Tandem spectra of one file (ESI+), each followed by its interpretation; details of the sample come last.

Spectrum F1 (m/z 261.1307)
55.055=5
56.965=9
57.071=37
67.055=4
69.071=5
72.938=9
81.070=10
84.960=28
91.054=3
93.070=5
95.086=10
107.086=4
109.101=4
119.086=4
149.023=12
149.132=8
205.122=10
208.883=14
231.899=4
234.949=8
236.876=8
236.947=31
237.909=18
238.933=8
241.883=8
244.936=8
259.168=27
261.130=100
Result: Best ion formula, uncertain: C10H22NaO6+. This ion alone may not settle the call. RT 21 s.

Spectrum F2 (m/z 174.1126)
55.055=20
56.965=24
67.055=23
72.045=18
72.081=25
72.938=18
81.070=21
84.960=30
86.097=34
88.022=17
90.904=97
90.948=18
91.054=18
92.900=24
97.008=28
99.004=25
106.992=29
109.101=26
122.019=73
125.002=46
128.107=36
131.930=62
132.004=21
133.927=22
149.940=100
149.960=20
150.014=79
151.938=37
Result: Best ion formula, uncertain: C8H16NO3+. The call may need more than this one scan. Some main peaks are unassigned, so the spectrum may be mixed. RT 20 s.

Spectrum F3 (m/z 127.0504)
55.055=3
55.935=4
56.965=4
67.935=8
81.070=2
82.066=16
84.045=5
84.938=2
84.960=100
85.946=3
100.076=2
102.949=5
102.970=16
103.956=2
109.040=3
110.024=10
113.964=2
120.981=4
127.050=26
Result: C5H7N2O2+; most likely C5H6N2O2 as [M+H]+. No structure assigned. Some main peaks are unassigned, so the spectrum may be mixed. RT 13 s.

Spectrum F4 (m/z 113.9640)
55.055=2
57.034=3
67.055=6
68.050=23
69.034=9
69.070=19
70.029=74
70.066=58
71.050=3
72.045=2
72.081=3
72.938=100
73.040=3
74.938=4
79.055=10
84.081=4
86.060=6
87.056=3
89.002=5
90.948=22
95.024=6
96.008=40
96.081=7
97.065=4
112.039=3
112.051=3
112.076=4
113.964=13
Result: Likely iron adduct ion: FeC2H4NO+. A better scan would help confirm this. (p = 0.93). RT 19 s.

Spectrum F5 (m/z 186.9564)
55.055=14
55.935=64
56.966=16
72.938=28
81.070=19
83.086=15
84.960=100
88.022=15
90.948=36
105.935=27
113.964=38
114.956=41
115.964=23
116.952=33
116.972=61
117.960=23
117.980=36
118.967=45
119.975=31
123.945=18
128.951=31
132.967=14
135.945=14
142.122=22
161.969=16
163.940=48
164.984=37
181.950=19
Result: Likely inorganic or metal-containing ion. (p = 0.80). RT 26 s.

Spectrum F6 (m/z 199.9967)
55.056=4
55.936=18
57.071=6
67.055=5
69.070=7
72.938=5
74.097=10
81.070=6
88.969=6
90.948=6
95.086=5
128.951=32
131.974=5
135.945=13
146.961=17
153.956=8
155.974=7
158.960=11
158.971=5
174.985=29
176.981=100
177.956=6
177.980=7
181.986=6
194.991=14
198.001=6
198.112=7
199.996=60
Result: Likely iron adduct ion: FeC2H9N4O2Na+. (p = 0.93). RT 26 s.

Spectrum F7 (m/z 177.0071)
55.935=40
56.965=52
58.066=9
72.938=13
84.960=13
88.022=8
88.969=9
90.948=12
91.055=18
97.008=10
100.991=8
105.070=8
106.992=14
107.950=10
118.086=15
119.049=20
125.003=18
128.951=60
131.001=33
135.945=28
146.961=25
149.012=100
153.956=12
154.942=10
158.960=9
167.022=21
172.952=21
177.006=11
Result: Likely iron adduct ion: FeC2H9N4O2+. (p = 0.94). RT 18 s.

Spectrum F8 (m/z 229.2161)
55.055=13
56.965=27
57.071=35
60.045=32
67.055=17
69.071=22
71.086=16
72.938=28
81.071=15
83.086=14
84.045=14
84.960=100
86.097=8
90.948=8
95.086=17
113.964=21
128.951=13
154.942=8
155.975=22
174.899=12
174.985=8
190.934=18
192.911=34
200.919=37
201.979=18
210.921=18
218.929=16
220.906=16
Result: C14H29O2+; most likely C14H28O2 as [M+H]+. No structure assigned. Some main peaks are unassigned, so the spectrum may be mixed. RT 14 s.

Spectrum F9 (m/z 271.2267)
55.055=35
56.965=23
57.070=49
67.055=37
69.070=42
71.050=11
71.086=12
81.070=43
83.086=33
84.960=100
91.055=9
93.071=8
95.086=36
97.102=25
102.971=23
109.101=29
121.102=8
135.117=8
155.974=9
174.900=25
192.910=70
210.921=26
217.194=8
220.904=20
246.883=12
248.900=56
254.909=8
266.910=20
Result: Best ion formula, uncertain: C16H31O3+. Some main peaks are unassigned, so the spectrum may be mixed. RT 20 s.

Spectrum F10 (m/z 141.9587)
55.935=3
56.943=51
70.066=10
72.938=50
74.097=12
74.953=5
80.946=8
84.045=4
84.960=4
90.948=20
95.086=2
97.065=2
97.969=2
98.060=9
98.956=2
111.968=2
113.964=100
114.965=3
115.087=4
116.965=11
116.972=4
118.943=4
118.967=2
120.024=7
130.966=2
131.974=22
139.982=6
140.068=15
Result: Likely iron adduct ion: FeC3H4NO2+. (p = 0.97). RT 19 s.

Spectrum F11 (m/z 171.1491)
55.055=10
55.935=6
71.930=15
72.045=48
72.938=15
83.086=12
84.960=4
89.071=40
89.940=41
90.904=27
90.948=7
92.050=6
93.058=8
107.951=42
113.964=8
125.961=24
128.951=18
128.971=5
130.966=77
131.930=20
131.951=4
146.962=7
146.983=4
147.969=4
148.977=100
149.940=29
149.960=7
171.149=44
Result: Best ion formula, uncertain: C9H19N2O+. Some main peaks are unassigned, so the spectrum may be mixed. RT 13 s.

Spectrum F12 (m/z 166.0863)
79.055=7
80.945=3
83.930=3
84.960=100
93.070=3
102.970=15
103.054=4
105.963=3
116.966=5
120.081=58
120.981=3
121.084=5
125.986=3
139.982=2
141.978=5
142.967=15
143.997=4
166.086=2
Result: The ion is C9H12NO2+. Some main peaks are unassigned, so the spectrum may be mixed. RT 14 s.

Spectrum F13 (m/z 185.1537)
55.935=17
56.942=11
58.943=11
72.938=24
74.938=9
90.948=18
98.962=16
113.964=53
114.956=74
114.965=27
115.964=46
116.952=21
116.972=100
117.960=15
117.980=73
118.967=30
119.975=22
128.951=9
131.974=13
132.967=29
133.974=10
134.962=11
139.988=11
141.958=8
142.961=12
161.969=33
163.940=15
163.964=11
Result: C11H21O2+; most likely C11H20O2 as [M+H]+. No structure assigned. Some main peaks are unassigned, so the spectrum may be mixed. RT 13 s.

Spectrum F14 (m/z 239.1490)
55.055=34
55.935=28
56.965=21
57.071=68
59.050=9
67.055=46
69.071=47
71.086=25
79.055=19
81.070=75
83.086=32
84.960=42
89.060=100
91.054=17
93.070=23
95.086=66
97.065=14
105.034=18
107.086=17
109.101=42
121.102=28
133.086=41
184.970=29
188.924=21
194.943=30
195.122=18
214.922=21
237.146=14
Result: Best ion formula, uncertain: C10H23O6+. (p = 0.72). RT 20 s.
Assigned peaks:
- 55.055 C4H7+
- 57.071 C4H9+
- 59.050 C3H7O+
- 67.055 C5H7+
- 69.071 C5H9+
- 71.086 C5H11+
- 79.055 C6H7+
- 81.070 C6H9+
- 83.086 C6H11+
- 89.060 C4H9O2+
- 91.054 C7H7+
- 93.070 C7H9+
- 95.086 C7H11+
- 97.065 C6H9O+
- 105.034 C7H5O+
- 107.086 C8H11+
- 109.101 C8H13+
- 121.102 C9H13+
- 133.086 C6H13O3+
- 195.122 C8H19O5+
Chance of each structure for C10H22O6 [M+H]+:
- pentaethylene glycol, OCCOCCOCCOCCOCCO 0.18
- other 0.82

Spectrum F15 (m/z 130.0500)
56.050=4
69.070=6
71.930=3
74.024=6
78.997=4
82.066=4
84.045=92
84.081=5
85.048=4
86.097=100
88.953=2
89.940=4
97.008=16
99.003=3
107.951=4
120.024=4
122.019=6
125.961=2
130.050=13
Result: The ion is C5H8NO3+. Some main peaks are unassigned, so the spectrum may be mixed. RT 19 s.

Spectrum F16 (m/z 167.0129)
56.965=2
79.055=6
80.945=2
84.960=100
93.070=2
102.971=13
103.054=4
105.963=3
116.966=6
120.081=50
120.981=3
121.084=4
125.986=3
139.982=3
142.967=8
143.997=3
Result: Likely calcium adduct ion: CaC5H7N2O2+. A better scan would help confirm this. (p = 0.84). RT 15 s.

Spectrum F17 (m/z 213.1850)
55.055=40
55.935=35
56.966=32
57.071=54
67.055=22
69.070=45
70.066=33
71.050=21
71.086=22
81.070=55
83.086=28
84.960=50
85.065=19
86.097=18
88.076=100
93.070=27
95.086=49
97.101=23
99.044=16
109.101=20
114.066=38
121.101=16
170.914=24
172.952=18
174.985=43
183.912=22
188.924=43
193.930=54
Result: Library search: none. No confident formula. By mass alone: 109.101 C8H13+, 99.044 C5H7O2+, 97.101 C7H13+, 95.086 C7H11+, 85.065 C5H9O+, 83.086 C6H11+, 81.070 C6H9+, 71.086 C5H11+, 71.050 C4H7O+, 69.070 C5H9+, 67.055 C5H7+, 57.071 C4H9+, 55.055 C4H7+. RT 18 s.

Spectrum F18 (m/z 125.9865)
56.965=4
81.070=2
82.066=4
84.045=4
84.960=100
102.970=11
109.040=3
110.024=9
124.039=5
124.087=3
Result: Likely calcium adduct ion: CaC3H4NO2+. (p = 0.65). RT 14 s.

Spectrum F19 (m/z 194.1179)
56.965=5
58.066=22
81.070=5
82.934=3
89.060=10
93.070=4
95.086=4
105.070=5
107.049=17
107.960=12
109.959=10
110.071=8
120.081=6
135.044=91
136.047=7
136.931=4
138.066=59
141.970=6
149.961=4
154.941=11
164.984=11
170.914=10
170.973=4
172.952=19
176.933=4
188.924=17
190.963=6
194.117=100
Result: The ion is C11H16NO2+. A better scan would help confirm this. RT 15 s.

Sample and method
Acquired on: Q Exactive Plus
Run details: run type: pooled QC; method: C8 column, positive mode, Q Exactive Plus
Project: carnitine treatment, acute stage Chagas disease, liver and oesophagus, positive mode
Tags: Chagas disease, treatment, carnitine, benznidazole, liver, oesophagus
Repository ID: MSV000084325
